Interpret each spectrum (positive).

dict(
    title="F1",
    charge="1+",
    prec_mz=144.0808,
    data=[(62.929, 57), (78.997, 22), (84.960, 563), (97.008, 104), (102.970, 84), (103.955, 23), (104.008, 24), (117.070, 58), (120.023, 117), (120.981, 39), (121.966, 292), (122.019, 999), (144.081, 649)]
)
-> Ion formula C10H10N+; adduct and structure open. May be an in-source fragment. Much of the strong signal is not assigned to this ion. Eluted at 199 s.

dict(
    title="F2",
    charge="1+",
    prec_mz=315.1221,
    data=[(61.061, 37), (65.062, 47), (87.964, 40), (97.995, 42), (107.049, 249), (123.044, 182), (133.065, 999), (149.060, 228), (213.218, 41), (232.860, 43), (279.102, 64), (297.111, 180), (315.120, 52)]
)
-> Tentatively 6-Hydroxyenterolactone, O=C1OCC(Cc2cccc(O)c2)C1Cc1cc(O)ccc1O or a related isomer (C18H18O5, [M+H]+). Likely class: Furanoid lignans. Estimated probability 0.52. Eluted at 214 s.
Structure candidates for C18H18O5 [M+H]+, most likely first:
  5-Hydroxyenterolactone, O=C1OCC(Cc2cccc(O)c2)C1Cc1cc(O)cc(O)c1: 0.26
  4'-Hydroxyenterolactone, O=C1OCC(Cc2ccc(O)c(O)c2)C1Cc1cccc(O)c1: 0.10
  4-Hydroxyenterolactone, O=C1OCC(Cc2cccc(O)c2)C1Cc1ccc(O)c(O)c1: 0.08
  6'-Hydroxyenterolactone, O=C1OCC(Cc2cc(O)ccc2O)C1Cc1cccc(O)c1: 0.04
  6-Hydroxyenterolactone, O=C1OCC(Cc2cccc(O)c2)C1Cc1cc(O)ccc1O: 0.04
  something else: 0.48
Fragment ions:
  107.049: C7H7O+
  123.044: C7H7O2+
  133.065: C9H9O+
  149.060: C9H9O2+
  297.111: C18H17O4+ loss of H2O
  315.120: precursor

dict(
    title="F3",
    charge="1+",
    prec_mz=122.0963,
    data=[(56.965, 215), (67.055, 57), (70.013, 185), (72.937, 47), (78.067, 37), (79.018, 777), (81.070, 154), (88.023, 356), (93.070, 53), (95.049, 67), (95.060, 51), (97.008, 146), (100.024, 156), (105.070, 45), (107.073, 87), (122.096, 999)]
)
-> Ion C8H12N+, likely [M+H]+ of C8H11N; structure open. Much of the strong signal is not assigned to this ion. Eluted at 246 s.

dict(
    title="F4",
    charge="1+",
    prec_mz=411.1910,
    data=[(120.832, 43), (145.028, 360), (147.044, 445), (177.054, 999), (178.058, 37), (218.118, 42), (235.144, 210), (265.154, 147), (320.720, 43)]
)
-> Likely COc1cc(C=CC(=O)NCCCCNC(=O)C=Cc2ccc(O)cc2)ccc1O (C23H26N2O5, [M+H]+). Likely class: Cinnamic acids and derivatives. Estimated probability 0.72. Eluted at 222 s.
Structure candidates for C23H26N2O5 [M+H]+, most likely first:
  COc1cc(C=CC(=O)NCCCCNC(=O)C=Cc2ccc(O)cc2)ccc1O: 0.72
  Coumaroyl feruloylputrescine, COc1cc(C=CC(=O)N(CCCCN)C(=O)C=Cc2ccc(O)cc2)ccc1O: 0.04
  something else: 0.24
Fragment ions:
  145.028: C9H5O2+
  147.044: C9H7O2+ coumaroyl acylium
  177.054: C10H9O3+ feruloyl acylium
  218.118: C13H16NO2+ from *CCCCNC(=O)C=Cc1ccc(O)cc1
  235.144: C13H19N2O2+ from *NCCCCNC(=O)C=Cc1ccc(O)cc1
  265.154: C14H21N2O3+

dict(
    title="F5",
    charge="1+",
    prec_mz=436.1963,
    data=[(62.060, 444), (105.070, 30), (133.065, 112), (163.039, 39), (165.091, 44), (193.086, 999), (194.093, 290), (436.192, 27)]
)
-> Formula candidates: C22H30NO8+ 0.88. If C22H30NO8+: fragment formulas: 193.086 C11H13O3+, 165.091 C10H13O2+, 133.065 C9H9O+. Eluted at 204 s.

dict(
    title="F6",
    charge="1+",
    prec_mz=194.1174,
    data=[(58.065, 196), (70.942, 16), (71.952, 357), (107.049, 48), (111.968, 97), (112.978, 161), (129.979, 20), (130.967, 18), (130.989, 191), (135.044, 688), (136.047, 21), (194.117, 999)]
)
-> Ion C11H16NO2+, likely [M]+ of C11H16NO2; structure open. Estimated probability 0.81. Eluted at 245 s.
Structure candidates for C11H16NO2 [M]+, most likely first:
  (4-carboxyphenyl)methyl-trimethylazanium, C[N+](C)(C)Cc1ccc(C(=O)O)cc1: 0.48
  (3-carboxyphenyl)methyl-trimethylazanium, C[N+](C)(C)Cc1cccc(C(=O)O)c1: 0.03
  something else: 0.49
Fragment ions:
  58.065: C3H8N+
  107.049: C7H7O+ loss of C4H9NO
  135.044: C8H7O2+ loss of C3H9N
  194.117: precursor

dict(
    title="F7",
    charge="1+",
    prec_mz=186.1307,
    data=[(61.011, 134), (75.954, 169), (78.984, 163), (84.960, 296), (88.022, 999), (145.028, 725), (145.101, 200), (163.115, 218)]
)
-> Ion formula probably C10H20NS+. This scan alone may not settle the call. Eluted at 235 s.

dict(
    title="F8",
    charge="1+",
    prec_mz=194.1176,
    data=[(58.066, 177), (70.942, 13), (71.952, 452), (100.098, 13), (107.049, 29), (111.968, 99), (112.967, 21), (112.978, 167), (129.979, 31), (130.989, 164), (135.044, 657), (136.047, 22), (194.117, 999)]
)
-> Ion C11H16NO2+, likely [M]+ of C11H16NO2; structure open. Eluted at 224 s.

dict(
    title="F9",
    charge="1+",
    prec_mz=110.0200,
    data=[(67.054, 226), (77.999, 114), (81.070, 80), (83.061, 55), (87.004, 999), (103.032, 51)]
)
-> Likely magnesium adduct ion: MgC2H4N3O+. This scan alone may not settle the call. Estimated probability 0.90. Eluted at 231 s.

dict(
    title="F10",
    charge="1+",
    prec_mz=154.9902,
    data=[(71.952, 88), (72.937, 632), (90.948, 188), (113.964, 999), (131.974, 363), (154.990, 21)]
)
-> Reads as inorganic or metal-containing ion. Estimated probability 0.80. Eluted at 206 s.

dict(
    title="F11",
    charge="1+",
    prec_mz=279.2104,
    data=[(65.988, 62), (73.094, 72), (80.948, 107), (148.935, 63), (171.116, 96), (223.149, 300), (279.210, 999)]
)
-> Ion formula probably C21H27+. This scan alone may not settle the call. Estimated probability 0.80. Eluted at 249 s.
Structure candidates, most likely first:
  16-Dehydropregnenolone, CC(=O)C1=CCC2C3CC=C4CC(O)CCC4(C)C3CCC12C as [M+H-2H2O]+: 0.13
  CC12C3CC4C5CCC67CC8CC3C1C81C6C(C)(C57C)C421 as [M+H]+: 0.03
  something else: 0.84
Fragment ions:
  171.116: C13H15+
  223.149: C17H19+ loss of C4H8
  279.210: precursor

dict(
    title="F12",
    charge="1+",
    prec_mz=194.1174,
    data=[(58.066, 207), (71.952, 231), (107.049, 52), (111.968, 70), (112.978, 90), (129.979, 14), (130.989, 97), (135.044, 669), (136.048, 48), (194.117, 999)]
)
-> Ion C11H16NO2+, likely [M]+ of C11H16NO2; structure open. Estimated probability 0.81. Eluted at 203 s.
Structure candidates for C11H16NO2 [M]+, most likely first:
  (4-carboxyphenyl)methyl-trimethylazanium, C[N+](C)(C)Cc1ccc(C(=O)O)cc1: 0.48
  (3-carboxyphenyl)methyl-trimethylazanium, C[N+](C)(C)Cc1cccc(C(=O)O)c1: 0.03
  something else: 0.49
Fragment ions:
  58.066: C3H8N+
  107.049: C7H7O+ loss of C4H9NO
  135.044: C8H7O2+ loss of C3H9N
  194.117: precursor

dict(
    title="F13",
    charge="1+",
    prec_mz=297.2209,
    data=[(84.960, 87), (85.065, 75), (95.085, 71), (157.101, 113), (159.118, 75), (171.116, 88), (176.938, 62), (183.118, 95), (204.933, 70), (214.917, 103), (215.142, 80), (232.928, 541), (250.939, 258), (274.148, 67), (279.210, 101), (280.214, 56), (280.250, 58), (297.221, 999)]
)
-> Ion formula C21H29O+; adduct and structure open. This scan alone may not settle the call. Eluted at 239 s.

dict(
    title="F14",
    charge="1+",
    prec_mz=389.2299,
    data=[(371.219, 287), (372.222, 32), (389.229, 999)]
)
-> Tentatively Arbaprostil, CCCCCC(C)(O)C=CC1C(O)CC(=O)C1CC=CCCCC(=O)O (C21H34O5, [M+Na]+). Likely class: Fatty Acyls. Estimated probability 0.65. Eluted at 200 s.
Structure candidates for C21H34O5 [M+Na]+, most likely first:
  Arbaprostil, CCCCCC(C)(O)C=CC1C(O)CC(=O)C1CC=CCCCC(=O)O: 0.65
  Prostaglandin E2 methyl ester, CCCCCC(O)C=CC1C(O)CC(=O)C1CC=CCCCC(=O)OC: 0.04
  CCCCCC(O)C=CC1C(CCCCCCC(=O)O)=C(C=O)CC1O: 0.03
  something else: 0.28
Fragment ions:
  371.219: C21H32NaO4+ loss of H2O
  389.229: precursor

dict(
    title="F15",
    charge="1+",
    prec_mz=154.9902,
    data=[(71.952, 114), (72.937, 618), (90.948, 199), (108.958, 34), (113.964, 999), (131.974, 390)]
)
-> Reads as inorganic or metal-containing ion. Estimated probability 0.80. Eluted at 248 s.

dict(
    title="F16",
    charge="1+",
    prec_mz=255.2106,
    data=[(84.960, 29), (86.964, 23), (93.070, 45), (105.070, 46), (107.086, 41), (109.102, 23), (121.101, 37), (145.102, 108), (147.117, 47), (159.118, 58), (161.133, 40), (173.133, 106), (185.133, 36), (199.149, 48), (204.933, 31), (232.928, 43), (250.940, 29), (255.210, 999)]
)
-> Tentatively androst-5-en-3beta,17beta-diol, CC12CCC(O)CC1=CCC1C2CCC2(C)C(O)CCC12 or a related isomer (C19H30O2, [M+H-2H2O]+). Likely class: Steroids and steroid derivatives. Estimated probability 0.53. Eluted at 240 s.
Structure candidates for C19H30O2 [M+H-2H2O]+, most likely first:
  androst-5-en-3beta,17beta-diol, CC12CCC(O)CC1=CCC1C2CCC2(C)C(O)CCC12: 0.38
  CC12C=CCC1C1C(O)CC3CC(O)CCC3(C)C1CC2: 0.13
  Cetadiol, CC12CCC3C(CC=C4CC(O)CCC43C)C1CC(O)C2: 0.05
  something else: 0.44
Fragment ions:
  93.070: C7H9+
  105.070: C8H9+
  107.086: C8H11+
  109.102: C8H13+
  121.101: C9H13+
  145.102: C11H13+
  147.117: C11H15+
  159.118: C12H15+ loss of C7H12
  161.133: C12H17+ loss of C7H10
  173.133: C13H17+ loss of C6H10
  185.133: C14H17+ loss of C5H10
  199.149: C15H19+ loss of C4H8
  255.210: precursor

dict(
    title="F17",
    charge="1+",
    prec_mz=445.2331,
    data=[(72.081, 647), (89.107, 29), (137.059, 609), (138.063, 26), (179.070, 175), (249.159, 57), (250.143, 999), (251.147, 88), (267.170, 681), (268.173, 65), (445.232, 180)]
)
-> Tentatively JBIR-94, COc1cc(CCC(=O)NCCCCNC(=O)CCc2ccc(O)c(OC)c2)ccc1O (C24H32N2O6, [M+H]+). Likely class: Phenols. Estimated probability 0.70. Eluted at 202 s.
Structure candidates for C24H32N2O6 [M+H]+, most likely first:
  JBIR-94, COc1cc(CCC(=O)NCCCCNC(=O)CCc2ccc(O)c(OC)c2)ccc1O: 0.70
  something else: 0.30
Fragment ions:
  72.081: C4H10N+
  137.059: C8H9O2+
  179.070: C10H11O3+
  249.159: C14H21N2O2+
  250.143: C14H20NO3+
  267.170: C14H23N2O3+
  445.232: precursor

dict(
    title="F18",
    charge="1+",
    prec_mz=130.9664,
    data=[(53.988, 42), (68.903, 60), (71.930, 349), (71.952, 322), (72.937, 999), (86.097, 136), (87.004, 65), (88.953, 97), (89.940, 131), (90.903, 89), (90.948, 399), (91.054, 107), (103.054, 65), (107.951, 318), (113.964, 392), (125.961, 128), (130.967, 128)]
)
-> Reads as inorganic or metal-containing ion. Estimated probability 0.80. Eluted at 215 s.

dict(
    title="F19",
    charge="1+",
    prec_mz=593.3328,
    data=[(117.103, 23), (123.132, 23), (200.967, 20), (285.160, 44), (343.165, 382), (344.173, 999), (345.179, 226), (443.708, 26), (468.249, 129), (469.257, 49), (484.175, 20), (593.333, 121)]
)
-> Ion C33H45N4O6+, likely [M+H]+ of C33H44N4O6; structure open. Likely class: Tetrapyrroles and derivatives. Estimated probability 0.74. Eluted at 229 s.
Structure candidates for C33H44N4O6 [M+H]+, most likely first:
  CCC1=C(C)C(Cc2[nH]c(C=C3N=C(CC4NC(=O)C(C)C4CC)C(C)=C3CCC(=O)O)c(CCC(=O)O)c2C)NC1=O (in silico): 0.16
  something else: 0.84
Fragment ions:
  285.160: C17H21N2O2+
  343.165: C19H23N2O4+
  344.173: C19H24N2O4+•
  468.249: C26H34N3O5+
  593.333: precursor

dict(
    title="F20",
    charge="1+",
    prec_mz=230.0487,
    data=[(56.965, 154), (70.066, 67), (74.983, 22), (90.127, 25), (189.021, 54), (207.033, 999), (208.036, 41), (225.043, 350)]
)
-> Reads as siloxane background ion. Estimated probability 0.95. Eluted at 219 s.

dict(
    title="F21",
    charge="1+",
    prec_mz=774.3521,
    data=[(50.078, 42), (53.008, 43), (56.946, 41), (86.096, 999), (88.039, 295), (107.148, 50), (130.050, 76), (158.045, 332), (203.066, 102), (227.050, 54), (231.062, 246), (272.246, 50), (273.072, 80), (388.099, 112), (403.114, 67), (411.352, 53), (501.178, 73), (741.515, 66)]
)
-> Ion C32H52N7O15+, likely [M+H]+ of C32H51N7O15; structure open. This scan alone may not settle the call. Estimated probability 0.76. Eluted at 197 s.
Fragment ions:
  86.096: C5H12N+
  88.039: C3H6NO2+
  130.050: C5H8NO3+
  158.045: C6H8NO4+
  203.066: C7H11N2O5+
  273.072: C10H13N2O7+
  501.178: C15H29N6O13+

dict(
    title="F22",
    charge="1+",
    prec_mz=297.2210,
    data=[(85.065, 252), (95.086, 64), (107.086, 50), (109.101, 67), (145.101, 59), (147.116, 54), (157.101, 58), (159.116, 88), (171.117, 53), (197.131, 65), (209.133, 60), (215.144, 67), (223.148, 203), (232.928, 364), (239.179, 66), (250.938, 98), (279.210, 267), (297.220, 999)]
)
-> Ion formula C21H29O+; adduct and structure open. Likely class: Steroids and steroid derivatives. Estimated probability 0.96. Eluted at 198 s.
Structure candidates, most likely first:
  7-Dehydropregnenolone, CC(=O)C1CCC2C3=CC=C4CC(O)CCC4(C)C3CCC12C as [M+H-H2O]+: 0.26
  CC(=O)C1CCC2C3=CC=C4C=CCCC4(C)C3CCC12C as [M+H]+: 0.18
  something else: 0.56
Fragment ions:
  85.065: C5H9O+
  95.086: C7H11+
  107.086: C8H11+
  109.101: C8H13+
  145.101: C11H13+
  147.116: C11H15+
  157.101: C12H13+
  159.116: C12H15+
  171.117: C13H15+
  209.133: C16H17+ loss of C5H12O
  223.148: C17H19+ loss of C4H10O
  239.179: C18H23+ loss of C3H6O
  279.210: C21H27+ loss of H2O
  297.220: precursor

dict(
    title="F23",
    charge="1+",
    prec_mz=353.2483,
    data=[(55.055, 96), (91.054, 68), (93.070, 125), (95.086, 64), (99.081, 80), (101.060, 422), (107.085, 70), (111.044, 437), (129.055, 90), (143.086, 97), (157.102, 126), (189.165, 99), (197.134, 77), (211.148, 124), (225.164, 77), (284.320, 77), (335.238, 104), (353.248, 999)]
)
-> Ion formula probably C24H33O2+. This scan alone may not settle the call. Estimated probability 0.86. Eluted at 236 s.
Structure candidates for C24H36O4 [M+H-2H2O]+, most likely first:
  3alpha,12alpha-Dihydroxy-5beta-chola-7,14-dien-24-oic Acid, CC(CCC(=O)O)C1CC=C2C3=CCC4CC(O)CCC4(C)C3CC(O)C21C: 0.06
  3,7-Diketocholanic acid, CC(CCC(=O)O)C1CCC2C3C(=O)CC4CC(=O)CCC4(C)C3CCC12C: 0.04
  something else: 0.90
Fragment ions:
  55.055: C4H7+
  91.054: C7H7+
  93.070: C7H9+
  95.086: C7H11+
  99.081: C6H11O+
  101.060: C5H9O2+
  107.085: C8H11+
  111.044: C6H7O2+
  143.086: C11H11+
  157.102: C12H13+
  211.148: C16H19+
  225.164: C17H21+
  353.248: precursor

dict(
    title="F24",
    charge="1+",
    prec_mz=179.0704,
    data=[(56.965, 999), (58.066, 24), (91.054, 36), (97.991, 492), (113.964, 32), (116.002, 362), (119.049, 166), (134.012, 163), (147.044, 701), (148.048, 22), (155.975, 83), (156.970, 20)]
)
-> Ion formula C10H11O3+; adduct and structure open. Much of the strong signal is not assigned to this ion. Eluted at 229 s.

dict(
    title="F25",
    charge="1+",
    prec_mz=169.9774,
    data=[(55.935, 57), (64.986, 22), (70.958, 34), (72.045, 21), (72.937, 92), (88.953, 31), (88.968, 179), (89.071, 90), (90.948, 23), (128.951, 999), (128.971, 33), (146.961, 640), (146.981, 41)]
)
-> Reads as inorganic or metal-containing ion. Estimated probability 0.80. Eluted at 214 s.

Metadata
Sample origin: Rattus
Mass spectrometer: Q Exactive
Preparation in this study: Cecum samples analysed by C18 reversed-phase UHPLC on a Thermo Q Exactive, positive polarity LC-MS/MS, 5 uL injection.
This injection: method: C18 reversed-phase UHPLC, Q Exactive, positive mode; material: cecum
Data set: SEED - Rat Cecum
Keywords: SEED, CMI, rat, cecum
